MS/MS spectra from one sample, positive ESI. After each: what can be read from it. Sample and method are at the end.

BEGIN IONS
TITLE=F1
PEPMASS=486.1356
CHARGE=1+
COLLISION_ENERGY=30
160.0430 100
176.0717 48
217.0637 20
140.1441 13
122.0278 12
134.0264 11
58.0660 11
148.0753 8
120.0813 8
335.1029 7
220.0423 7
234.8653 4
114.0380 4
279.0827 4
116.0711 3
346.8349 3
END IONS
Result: Low-mass fragments fit 140.1441 C9H18N+, 120.0813 C8H10N+. Formula: undetermined. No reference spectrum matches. Retention time: 614 s.

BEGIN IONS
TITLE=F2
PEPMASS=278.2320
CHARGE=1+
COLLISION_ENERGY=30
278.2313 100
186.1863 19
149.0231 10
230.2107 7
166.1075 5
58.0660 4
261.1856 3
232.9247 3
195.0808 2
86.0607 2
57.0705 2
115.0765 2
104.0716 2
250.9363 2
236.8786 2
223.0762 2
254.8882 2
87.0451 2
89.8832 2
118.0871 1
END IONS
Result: Low-mass fragments fit 118.0871 C5H12NO2+, 57.0705 C4H9+. Formula: undetermined. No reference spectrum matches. Retention time: 621 s.

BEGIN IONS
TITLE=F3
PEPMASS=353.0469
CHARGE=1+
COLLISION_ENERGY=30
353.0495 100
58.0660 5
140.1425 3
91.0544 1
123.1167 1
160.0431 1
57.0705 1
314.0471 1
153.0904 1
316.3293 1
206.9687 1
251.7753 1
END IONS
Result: Low-mass fragments fit 123.1167 C9H15+, 91.0544 C7H7+, 57.0705 C4H9+. Formula: undetermined. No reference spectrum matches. Retention time: 637 s.

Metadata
Organism or sample type: Homo sapiens
Acquired on: Agilent 6545 QTOF
Preparation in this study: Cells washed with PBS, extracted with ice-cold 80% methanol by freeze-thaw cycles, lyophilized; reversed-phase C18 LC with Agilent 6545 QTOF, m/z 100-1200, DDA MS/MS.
Material: breast cancer cells
Extract: 80% methanol
Genotype: KDM2B knockdown (shKDM2B)
Strain: MDA-MB-231
Run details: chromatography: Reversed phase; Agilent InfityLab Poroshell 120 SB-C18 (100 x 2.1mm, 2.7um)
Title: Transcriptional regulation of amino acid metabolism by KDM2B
